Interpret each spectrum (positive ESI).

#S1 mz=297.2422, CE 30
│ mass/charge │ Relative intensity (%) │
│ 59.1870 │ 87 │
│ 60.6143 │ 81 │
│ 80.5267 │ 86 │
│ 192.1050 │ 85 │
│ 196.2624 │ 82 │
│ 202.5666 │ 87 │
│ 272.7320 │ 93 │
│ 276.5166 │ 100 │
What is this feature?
Tentative composition C18H33O3+. This scan alone may not settle the call. Some main peaks are unassigned, so the spectrum may be mixed. The spectrum may be mixed. RT 10.3 min.

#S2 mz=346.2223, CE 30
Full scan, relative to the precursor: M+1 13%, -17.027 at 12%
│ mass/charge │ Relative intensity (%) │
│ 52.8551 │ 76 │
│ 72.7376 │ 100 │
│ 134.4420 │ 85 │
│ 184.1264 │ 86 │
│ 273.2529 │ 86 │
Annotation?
Tentative composition C17H32NO6+. This scan alone may not settle the call. Some main peaks are unassigned, so the spectrum may be mixed. RT 10.3 min.

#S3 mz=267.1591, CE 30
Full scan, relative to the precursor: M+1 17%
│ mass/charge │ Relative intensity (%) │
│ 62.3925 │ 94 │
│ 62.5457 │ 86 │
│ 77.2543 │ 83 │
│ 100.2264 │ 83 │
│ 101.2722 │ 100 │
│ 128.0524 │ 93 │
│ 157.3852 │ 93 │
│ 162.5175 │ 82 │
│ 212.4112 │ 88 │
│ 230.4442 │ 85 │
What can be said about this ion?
Ion formula C15H23O4+; adduct and structure open. This scan alone may not settle the call. Some main peaks are unassigned, so the spectrum may be mixed. RT 10.3 min.

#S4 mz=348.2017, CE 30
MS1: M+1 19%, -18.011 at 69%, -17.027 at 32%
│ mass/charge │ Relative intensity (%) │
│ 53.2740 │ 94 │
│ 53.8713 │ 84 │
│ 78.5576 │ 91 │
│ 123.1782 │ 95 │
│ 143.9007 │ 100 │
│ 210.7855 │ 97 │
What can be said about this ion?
Tentative composition C16H30NO7+. This ion alone may not settle the call. Some main peaks are unassigned, so the spectrum may be mixed. RT 10.3 min.

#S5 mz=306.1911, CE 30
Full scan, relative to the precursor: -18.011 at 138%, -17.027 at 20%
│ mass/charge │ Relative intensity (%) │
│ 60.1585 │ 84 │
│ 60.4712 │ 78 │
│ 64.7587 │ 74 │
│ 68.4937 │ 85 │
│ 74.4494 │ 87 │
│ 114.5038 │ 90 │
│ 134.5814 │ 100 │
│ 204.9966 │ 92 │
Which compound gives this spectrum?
Tentative composition C14H28NO6+. This scan alone may not settle the call. Some main peaks are unassigned, so the spectrum may be mixed. RT 10.3 min.

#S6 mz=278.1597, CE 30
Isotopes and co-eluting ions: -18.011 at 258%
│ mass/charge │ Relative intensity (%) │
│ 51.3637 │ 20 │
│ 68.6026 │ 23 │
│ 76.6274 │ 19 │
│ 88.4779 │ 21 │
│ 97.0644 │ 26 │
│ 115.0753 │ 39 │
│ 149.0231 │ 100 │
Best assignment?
Tentative composition C12H24NO6+. This spectrum alone may not be enough to confirm it. (p = 0.74). RT 10.3 min.
Assigned peaks: 97.0644: C6H9O+; 115.0753: C6H11O2+; 149.0231: C8H5O3+

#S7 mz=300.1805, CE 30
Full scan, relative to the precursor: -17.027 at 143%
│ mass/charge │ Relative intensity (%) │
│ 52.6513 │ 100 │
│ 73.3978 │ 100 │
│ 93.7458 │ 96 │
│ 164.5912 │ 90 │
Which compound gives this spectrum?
Tentative composition C15H26NO5+. This scan alone may not settle the call. Some main peaks are unassigned, so the spectrum may be mixed. RT 10.3 min.

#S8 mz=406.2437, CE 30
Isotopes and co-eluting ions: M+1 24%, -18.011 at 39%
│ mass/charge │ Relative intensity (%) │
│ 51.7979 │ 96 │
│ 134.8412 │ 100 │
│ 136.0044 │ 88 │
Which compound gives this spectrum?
Tentative composition C19H36NO8+. This scan alone may not settle the call. Some main peaks are unassigned, so the spectrum may be mixed. RT 10.3 min.

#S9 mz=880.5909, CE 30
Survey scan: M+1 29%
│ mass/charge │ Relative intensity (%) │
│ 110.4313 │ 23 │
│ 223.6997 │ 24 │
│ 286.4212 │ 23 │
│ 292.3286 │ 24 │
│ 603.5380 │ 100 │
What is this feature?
Tentative composition C45H87NO13P+. This scan alone may not settle the call. (p = 0.70). RT 10.3 min.
Assigned peaks: 603.5380: C42H69NO+•

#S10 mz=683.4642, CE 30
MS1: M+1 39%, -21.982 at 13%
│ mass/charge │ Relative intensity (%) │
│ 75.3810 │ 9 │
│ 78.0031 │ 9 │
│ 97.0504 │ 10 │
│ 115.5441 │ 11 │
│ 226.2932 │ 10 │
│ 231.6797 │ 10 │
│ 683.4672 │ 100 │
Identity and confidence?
Ion formula C43H64NaO5+; adduct and structure open. This ion alone may not settle the call. RT 10.3 min.

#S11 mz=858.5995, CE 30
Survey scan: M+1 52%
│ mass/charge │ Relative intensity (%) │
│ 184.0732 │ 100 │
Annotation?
Likely formula C50H84NO8P ([M+H]+, ion C50H85NO8P+). This scan alone may not settle the call. (p = 0.87). RT 10.3 min.
Assigned peaks: 184.0732: C5H15NO4P+

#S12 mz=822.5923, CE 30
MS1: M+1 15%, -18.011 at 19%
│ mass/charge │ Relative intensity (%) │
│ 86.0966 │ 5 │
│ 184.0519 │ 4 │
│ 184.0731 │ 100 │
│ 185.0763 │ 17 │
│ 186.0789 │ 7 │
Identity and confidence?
Tentative composition C47H83NO8P+. RT 10.3 min.

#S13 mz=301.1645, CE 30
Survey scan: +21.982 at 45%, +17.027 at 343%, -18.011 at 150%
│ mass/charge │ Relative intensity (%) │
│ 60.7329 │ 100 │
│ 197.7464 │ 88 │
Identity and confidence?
Ion formula C15H25O6+; adduct and structure open. This ion alone may not settle the call. Some main peaks are unassigned, so the spectrum may be mixed. RT 10.3 min.

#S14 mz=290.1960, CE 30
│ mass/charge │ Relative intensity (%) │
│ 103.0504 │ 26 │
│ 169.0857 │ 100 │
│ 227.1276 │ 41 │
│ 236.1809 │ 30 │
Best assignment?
Tentative composition C14H28NO5+. This ion alone may not settle the call. Some main peaks are unassigned, so the spectrum may be mixed. The spectrum may be mixed. RT 10.3 min.

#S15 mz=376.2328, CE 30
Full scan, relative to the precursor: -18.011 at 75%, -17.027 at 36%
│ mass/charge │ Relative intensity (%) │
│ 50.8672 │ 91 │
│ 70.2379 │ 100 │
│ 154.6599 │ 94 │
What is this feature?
Tentative composition C18H34NO7+. This scan alone may not settle the call. Some main peaks are unassigned, so the spectrum may be mixed. RT 10.3 min.

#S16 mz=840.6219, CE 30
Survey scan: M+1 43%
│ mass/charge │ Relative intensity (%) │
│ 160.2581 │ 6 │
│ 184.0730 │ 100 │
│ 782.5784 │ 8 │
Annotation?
Tentative composition C46H87N3O8P+. This ion alone may not settle the call. (p = 0.71). RT 10.3 min.
Assigned peaks: 184.0730: C5H15NO4P+; 782.5784: C43H81N3O7P+ (loss of C3H6O)

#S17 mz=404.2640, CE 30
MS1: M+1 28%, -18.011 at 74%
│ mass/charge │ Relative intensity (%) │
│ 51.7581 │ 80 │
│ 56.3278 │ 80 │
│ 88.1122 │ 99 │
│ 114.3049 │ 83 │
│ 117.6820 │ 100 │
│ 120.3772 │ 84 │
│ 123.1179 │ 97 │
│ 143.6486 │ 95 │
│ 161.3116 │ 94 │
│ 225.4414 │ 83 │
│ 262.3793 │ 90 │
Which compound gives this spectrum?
Tentative composition C20H38NO7+. This ion alone may not settle the call. Some main peaks are unassigned, so the spectrum may be mixed. RT 10.3 min.

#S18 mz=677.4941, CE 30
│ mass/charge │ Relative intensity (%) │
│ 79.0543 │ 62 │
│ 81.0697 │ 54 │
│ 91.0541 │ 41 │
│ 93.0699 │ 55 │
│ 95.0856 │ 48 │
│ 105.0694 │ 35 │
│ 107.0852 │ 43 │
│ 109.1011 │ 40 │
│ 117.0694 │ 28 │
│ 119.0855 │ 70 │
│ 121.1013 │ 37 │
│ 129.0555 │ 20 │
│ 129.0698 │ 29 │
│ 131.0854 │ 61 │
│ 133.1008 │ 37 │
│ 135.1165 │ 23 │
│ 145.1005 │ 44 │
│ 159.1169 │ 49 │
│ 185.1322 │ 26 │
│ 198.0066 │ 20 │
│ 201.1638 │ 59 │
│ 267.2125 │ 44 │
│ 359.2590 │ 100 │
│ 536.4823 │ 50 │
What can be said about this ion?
A weak lead: PE 31:1, C36H70NO8P, [M+H]+. The selected precursor is its M+1 isotope peak. (p = 0.62). RT 10.3 min.

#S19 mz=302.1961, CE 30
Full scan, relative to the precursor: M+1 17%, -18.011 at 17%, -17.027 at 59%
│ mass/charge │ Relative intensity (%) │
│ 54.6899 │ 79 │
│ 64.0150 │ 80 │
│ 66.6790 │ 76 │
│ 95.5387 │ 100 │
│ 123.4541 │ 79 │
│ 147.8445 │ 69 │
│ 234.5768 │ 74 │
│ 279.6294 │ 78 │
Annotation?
Tentative composition C15H28NO5+. This scan alone may not settle the call. Some main peaks are unassigned, so the spectrum may be mixed. RT 10.3 min.

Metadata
Acquired on: Thermo Orbitrap ID-X Tribrid
Run type: pooled QC
Method: positive mode lipidomics, C18
This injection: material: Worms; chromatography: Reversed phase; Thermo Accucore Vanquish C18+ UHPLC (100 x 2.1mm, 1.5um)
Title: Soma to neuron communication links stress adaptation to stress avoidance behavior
